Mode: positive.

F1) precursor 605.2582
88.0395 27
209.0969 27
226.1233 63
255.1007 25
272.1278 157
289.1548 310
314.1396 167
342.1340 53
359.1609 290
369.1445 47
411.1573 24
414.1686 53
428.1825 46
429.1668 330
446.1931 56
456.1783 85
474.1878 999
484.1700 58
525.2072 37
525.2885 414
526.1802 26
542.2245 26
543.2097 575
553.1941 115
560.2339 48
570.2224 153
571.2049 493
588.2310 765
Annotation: Not annotated. Retention 3.9 min.

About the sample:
Source given for the study: environmental samples
Instrument: Q Exactive
Preparation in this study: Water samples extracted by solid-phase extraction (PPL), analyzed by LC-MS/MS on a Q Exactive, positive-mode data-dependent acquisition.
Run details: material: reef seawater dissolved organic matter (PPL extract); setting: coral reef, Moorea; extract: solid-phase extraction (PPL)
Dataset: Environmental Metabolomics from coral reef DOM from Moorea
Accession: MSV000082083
